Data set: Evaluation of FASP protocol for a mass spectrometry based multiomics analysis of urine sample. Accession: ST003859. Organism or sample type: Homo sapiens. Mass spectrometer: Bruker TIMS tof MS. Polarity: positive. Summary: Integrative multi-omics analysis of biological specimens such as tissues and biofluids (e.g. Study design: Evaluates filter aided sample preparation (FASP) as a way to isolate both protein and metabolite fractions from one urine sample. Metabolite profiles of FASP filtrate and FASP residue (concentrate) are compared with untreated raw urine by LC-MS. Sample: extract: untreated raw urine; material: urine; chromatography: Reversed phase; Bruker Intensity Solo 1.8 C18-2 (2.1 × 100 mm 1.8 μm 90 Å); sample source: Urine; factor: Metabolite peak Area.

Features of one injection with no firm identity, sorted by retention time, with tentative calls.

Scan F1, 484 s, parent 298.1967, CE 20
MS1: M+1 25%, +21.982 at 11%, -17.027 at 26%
tall (over 30%): 167.033, 130.046, 115.052, 85.027 [C4H5O2+], 67.052 [C5H7+], 55.052 [C4H7+], 43.017 [C2H3O+]. medium (5 to 30%): 298.196 [C16H28NO4+ precursor], 231.089, 207.078, 154.084 [C8H12NO2+], 126.055 [C6H8NO2+], 120.079 [C8H10N+], 117.058.
Identity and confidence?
Best ion formula, uncertain: C16H28NO4+. A better scan would help confirm this.

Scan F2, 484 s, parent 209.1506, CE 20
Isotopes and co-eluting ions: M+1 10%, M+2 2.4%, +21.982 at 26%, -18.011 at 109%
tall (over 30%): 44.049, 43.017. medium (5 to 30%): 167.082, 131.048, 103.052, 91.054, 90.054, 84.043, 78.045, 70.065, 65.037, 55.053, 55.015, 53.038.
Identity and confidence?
Best ion formula, uncertain: C13H21O2+. May be an in-source fragment. Some main peaks are unassigned, so the spectrum may be mixed.

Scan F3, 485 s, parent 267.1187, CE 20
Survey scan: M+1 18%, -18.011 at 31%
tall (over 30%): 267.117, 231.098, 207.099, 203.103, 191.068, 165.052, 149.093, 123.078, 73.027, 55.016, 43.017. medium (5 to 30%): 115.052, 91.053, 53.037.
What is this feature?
Losses from the precursor: 2 H2O to 231.098, C2H4O2 to 207.099, CH2O2 + H2O to 203.103. Fragments with one fitting formula: 73.027 C3H5O2+, 55.016 C3H3O+, 43.017 C2H3O+. No formula scored well. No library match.

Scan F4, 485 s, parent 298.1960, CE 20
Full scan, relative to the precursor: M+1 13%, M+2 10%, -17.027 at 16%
tall (over 30%): 85.027 [C4H5O2+], 67.052 [C5H7+], 60.080 [C3H10N+], 57.033 [C3H5O+]. medium (5 to 30%): 298.197 [C16H28NO4+ precursor], 239.124 [C13H19O4+ loss of C3H9N], 149.095 [C10H13O+], 143.087, 130.064 [C9H8N+], 95.086 [C7H11+], 56.048 [C3H6N+], 45.057, 44.049 [C2H6N+], 43.016.
Identity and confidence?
Probably CAR 9:2, C16H27NO4, as [M+H]+. A better scan would help confirm this.

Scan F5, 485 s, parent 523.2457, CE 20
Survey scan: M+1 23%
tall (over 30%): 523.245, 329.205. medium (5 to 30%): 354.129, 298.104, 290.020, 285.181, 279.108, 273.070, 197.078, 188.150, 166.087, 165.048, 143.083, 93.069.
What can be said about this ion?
Tentative formulas, best first: C22H39N2O12+ 0.14. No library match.

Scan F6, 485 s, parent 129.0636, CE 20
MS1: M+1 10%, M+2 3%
tall (over 30%): 127.054, 61.027 [C2H5O2+ loss of C3H4N2], 56.048 [C3H6N+ loss of C2H3NO2], 55.053 [C4H7+ loss of CH2N2O2], 51.028, 50.013. medium (5 to 30%): 124.055, 79.006, 72.055.
Best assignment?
Best ion formula, uncertain: C5H9N2O2+. A better scan would help confirm this.
Chance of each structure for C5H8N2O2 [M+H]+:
- 6% 2-hydroxy-5-methyl-2,3-dihydro-1H-pyrimidin-4-one, CC1=CNC(O)NC1=O
- 5% ON=CCC1CC=NO1
- 3% 2-(prop-2-ynoxyamino)acetamide, C#CCONCC(N)=O
- 86% other

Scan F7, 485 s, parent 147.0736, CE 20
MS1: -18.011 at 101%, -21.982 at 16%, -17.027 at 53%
tall (over 30%): 117.056, 84.045 [C4H6NO+ loss of CH5NO2], 53.038 [C4H5+ loss of CH6N2O3], 41.057. medium (5 to 30%): 124.118, 87.961, 40.008.
Annotation?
Likely Glutamine, NC(=O)CCC(N)C(=O)O (C5H10N2O3, [M+H]+). Class: Carboxylic acids and derivatives. A better scan would help confirm this.
Chance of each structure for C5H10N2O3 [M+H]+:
- 84% Glutamine, NC(=O)CCC(N)C(=O)O
- 16% other

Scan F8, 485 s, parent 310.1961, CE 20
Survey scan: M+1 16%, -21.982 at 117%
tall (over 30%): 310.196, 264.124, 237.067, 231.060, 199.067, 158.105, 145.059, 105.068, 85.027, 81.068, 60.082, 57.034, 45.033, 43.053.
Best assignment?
Best ion formula, uncertain: C17H28NO4+. A better scan would help confirm this.
